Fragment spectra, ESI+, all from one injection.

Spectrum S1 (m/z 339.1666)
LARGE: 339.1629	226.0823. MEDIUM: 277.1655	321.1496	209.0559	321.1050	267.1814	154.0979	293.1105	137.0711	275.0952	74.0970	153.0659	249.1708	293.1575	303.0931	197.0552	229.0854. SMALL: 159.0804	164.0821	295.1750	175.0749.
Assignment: By mass alone: 164.0821 C8H10N3O+, 154.0979 C7H12N3O+, 137.0711 C7H9N2O+, 74.0970 C4H12N+. No formula scored well. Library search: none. RT = 109 s

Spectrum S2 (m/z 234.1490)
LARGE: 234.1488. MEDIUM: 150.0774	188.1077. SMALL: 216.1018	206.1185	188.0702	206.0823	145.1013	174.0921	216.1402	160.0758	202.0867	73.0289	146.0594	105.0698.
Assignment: Best ion formula, uncertain: C14H20NO2+. RT = 110 s

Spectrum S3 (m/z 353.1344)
LARGE: 353.1319 [C16H21N2O7+ (precursor)]	335.1253 [C16H19N2O6+ loss of H2O]	307.1295 [C15H19N2O5+ loss of CH2O2]	317.1110	74.0971 [C4H12N+]	307.0854	289.1140	187.0755 [C12H11O2+ loss of C4H10N2O5]. MEDIUM: 215.0705 [C13H11O3+ loss of C3H10N2O4]	201.0918 [C13H13O2+ loss of C3H8N2O5]	159.0806 [C11H11O+ loss of C5H10N2O6]	335.0828	289.0743	173.0970 [C12H13O+ loss of C4H8N2O6]	217.0864 [C13H13O3+ loss of C3H8N2O4]	290.1023 [C15H16NO5+ loss of CH5NO2]	243.1017 [C15H15O3+ loss of CH6N2O4]	218.0813 [C12H12NO3+ loss of C4H9NO4]	246.1132 [C14H16NO3+ loss of C2H5NO4]	271.0994	293.1122	220.0369 [C11H8O5+•].
Assignment: Best ion formula, uncertain: C16H21N2O7+. A better scan would help confirm this. Confidence 0.82. RT = 111 s

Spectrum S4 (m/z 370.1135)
LARGE: 74.0971 [C4H12N+]. MEDIUM: 352.1029	306.0976 [C15H16NO6+ loss of CH2O2 + H2O]	288.0890	324.1101	334.0911	262.1072	370.1088	220.0964	232.0977 [C13H14NO3+ loss of C3H6O6]	110.0603 [C6H8NO+]	352.1439	143.0858 [C11H11+]	278.1059	246.0746	145.1021 [C11H13+]	147.0796	152.0709 [C8H10NO2+]	181.0493 [C9H9O4+ loss of C7H11NO5]	260.0916	264.0885 [C13H14NO5+ loss of C3H6O4]	316.0809.
Assignment: C16H20NO9+; most likely C16H19NO9 as [M+H]+. No structure assigned. Confidence 0.84. RT = 112 s

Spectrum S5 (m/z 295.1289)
LARGE: 295.1290 [C14H19N2O5+ (precursor)]	277.1181. MEDIUM: 249.1250 [C13H17N2O3+ loss of CH2O2]	159.0807 [C11H11O+ loss of C3H8N2O4]	278.1033 [C14H16NO5+ loss of NH3]	189.0911 [C12H13O2+ loss of C2H6N2O3]	175.0753 [C11H11O2+ loss of C3H8N2O3]	147.0805 [C10H11O+ loss of C4H8N2O4]	161.0605 [C10H9O2+ loss of C4H10N2O3]	177.0909 [C11H13O2+ loss of C3H6N2O3]	133.1014 [C10H13+ loss of C4H6N2O5]	232.0969 [C13H14NO3+ loss of CH5NO2]	135.0812 [C9H11O+ loss of C5H8N2O4]	203.1081 [C13H15O2+ loss of CH4N2O3]	107.0860 [C8H11+ loss of C6H8N2O5]	105.0708 [C8H9+ loss of C6H10N2O5]	131.0863 [C10H11+ loss of C4H8N2O5]	188.1076 [C12H14NO+ loss of C2H5NO4]	203.0697	277.1526	162.0913 [C10H12NO+ loss of C4H7NO4]	161.0951.
Assignment: Ion formula C14H19N2O5+; adduct and structure open. Confidence 0.99. RT = 113 s

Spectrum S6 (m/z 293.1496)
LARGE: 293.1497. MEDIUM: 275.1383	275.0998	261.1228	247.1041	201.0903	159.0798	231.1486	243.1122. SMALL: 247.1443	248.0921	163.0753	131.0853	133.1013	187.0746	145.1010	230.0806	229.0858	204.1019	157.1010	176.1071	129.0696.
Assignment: Best ion formula, uncertain: C15H21N2O4+. A better scan would help confirm this. RT = 114 s

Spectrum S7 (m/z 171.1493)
LARGE: 89.0715 [C3H9N2O+ loss of C6H10]	171.1494 [C9H19N2O+ (precursor)]	72.0451 [C3H6NO+ loss of C6H13N]. MEDIUM: 83.0862 [C6H11+ loss of C3H8N2O]	55.0550 [C4H7+ loss of C5H12N2O]	148.9769	143.0857	125.0600. SMALL: 58.0659 [C3H8N+ loss of C6H11NO]	111.0443	128.0621.
Assignment: C9H19N2O+; most likely C9H18N2O as [M+H]+. No structure assigned. Confidence 0.88. RT = 115 s.
Structure candidates for C9H18N2O [M+H]+, most likely first: 0.14 3-Cyclohexyl-1,1-dimethylurea, CN(C)C(=O)NC1CCCCC1; 0.86 none of these

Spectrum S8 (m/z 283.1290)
LARGE: 268.9783	283.1299 [C13H19N2O5+ (precursor)]	265.1179	237.1252 [C12H17N2O3+ loss of CH2O2]. MEDIUM: 89.0602 [C4H9O2+ loss of C9H10N2O3]	220.0969 [C12H14NO3+ loss of CH5NO2]	191.0703 [C11H11O3+ loss of C2H8N2O2]	177.0912 [C11H13O2+ loss of C2H6N2O3]	147.0803 [C10H11O+ loss of C3H8N2O4]	238.1075 [C12H16NO4+ loss of CH3NO]	147.0918 [C9H11N2+ loss of C4H8O5]	192.1019 [C11H14NO2+ loss of C2H5NO3]	266.1022	133.0650 [C9H9O+ loss of C4H10N2O4]	265.1528	109.0651 [C7H9O+ loss of C6H10N2O4]	110.0601 [C6H8NO+ loss of C7H11NO4]	176.1069 [C11H14NO+ loss of C2H5NO4]	135.0801 [C9H11O+ loss of C4H8N2O4]	161.0955	163.0747	266.9980.
Assignment: Best ion formula, uncertain: C13H19N2O5+. Confidence 0.55. RT = 116 s

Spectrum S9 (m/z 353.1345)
LARGE: 335.1232	353.1301	307.1278	289.1146	219.1129 [C12H15N2O2+ loss of C4H6O5]	74.0972 [C4H12N+]	175.0759 [C11H11O2+ loss of C5H10N2O5]	317.1107. MEDIUM: 307.0844	243.1026 [C15H15O3+ loss of CH6N2O4]	201.0915 [C13H13O2+ loss of C3H8N2O5]	173.0961 [C12H13O+ loss of C4H8N2O6]	159.0805 [C11H11O+ loss of C5H10N2O6]	217.0860 [C13H13O3+ loss of C3H8N2O4]	187.0755 [C12H11O2+ loss of C4H10N2O5]	147.0807 [C10H11O+]	271.0979	189.0900	203.0704 [C12H11O3+ loss of C4H10N2O4]	289.0726 [C15H13O6+ loss of CH8N2O]	335.0801	215.0702 [C13H11O3+ loss of C3H10N2O4].
Assignment: Best ion formula, uncertain: C16H21N2O7+. A better scan would help confirm this. Confidence 0.82. RT = 116 s

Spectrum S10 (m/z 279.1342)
LARGE: 279.1348 [C14H19N2O4+ (precursor)]. MEDIUM: 261.1234 [C14H17N2O3+ loss of H2O]	124.0759 [C7H10NO+ loss of C7H9NO3]	233.0826 [C13H13O4+ loss of CH6N2]	173.0965 [C12H13O+ loss of C2H6N2O3]	261.0849	187.0752 [C12H11O2+ loss of C2H8N2O2]	145.0653 [C10H9O+ loss of C4H10N2O3]	247.1091 [C13H15N2O3+ loss of CH4O]	161.0960 [C11H13O+ loss of C3H6N2O3]	133.1012 [C10H13+ loss of C4H6N2O4]	215.0697	261.1577	145.1015 [C11H13+ loss of C3H6N2O4]	159.0809 [C11H11O+ loss of C3H8N2O3]	189.0901	163.0756 [C10H11O2+ loss of C4H8N2O2]	233.1263	243.1156	173.0596 [C11H9O2+ loss of C3H10N2O2]	234.1131 [C13H16NO3+ loss of CH3NO]	215.1070.
Assignment: Best ion formula, uncertain: C14H19N2O4+. Confidence 0.58. RT = 117 s

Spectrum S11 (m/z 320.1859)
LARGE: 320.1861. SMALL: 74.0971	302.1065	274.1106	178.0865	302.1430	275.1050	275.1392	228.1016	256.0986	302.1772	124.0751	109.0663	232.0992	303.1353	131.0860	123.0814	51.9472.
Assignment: Best ion formula, uncertain: C18H26NO4+. RT = 117 s

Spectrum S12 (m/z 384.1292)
LARGE: 74.0971 [C4H12N+]. MEDIUM: 366.1179	320.1141 [C16H18NO6+ loss of CH2O2 + H2O]	302.1008 [C13H18O8+•]	338.1250 [C16H20NO7+ loss of CH2O2]	348.1111	260.0926 [C14H14NO4+ loss of C3H8O5]	278.1060	224.2722	274.1088 [C15H16NO4+ loss of C2H6O5]	229.0858 [C14H13O3+ loss of C3H9NO6]	330.0984 [C17H16NO6+ loss of 3 H2O]	199.0739	95.0500 [C6H7O+]	204.0664 [C11H10NO3+ loss of C6H12O6]	152.0706 [C8H10NO2+]	123.0441 [C7H7O2+].
Assignment: Best ion formula, uncertain: C17H22NO9+. A better scan would help confirm this. Confidence 0.82. RT = 118 s

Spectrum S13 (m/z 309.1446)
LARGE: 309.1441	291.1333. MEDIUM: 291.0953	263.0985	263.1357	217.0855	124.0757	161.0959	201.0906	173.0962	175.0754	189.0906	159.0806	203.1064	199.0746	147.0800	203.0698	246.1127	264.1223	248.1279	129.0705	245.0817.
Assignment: Ion formula C15H21N2O5+; adduct and structure open. A better scan would help confirm this. RT = 119 s

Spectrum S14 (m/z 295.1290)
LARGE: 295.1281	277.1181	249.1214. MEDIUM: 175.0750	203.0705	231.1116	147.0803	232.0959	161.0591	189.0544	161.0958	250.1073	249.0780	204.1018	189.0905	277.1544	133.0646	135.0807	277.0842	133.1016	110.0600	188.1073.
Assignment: Mass differences fit CH3NO to 250.1073. By mass alone: 135.0807 C9H11O+, 133.1016 C10H13+, 110.0600 C6H8NO+. No formula scored well. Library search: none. RT = 120 s

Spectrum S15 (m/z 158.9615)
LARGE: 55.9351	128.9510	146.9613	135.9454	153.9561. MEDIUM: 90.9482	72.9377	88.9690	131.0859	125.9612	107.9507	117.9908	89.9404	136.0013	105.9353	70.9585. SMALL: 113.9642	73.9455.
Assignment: Likely inorganic or metal-containing ion. Confidence 0.80. RT = 120 s

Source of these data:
Source given for the study: environmental samples
Instrument: Q Exactive HF
Preparation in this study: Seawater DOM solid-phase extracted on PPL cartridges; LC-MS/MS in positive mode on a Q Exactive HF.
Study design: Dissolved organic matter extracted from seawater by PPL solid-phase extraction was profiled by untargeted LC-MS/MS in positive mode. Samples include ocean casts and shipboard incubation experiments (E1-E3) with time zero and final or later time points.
Run details: method: LC-MS/MS positive mode, Q Exactive HF; material: seawater dissolved organic matter; extract: PPL solid-phase extraction; setting: incubation experiment E2
Study: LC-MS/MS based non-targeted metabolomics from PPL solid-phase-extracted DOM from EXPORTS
Tags: DOM, LC-MS/MS
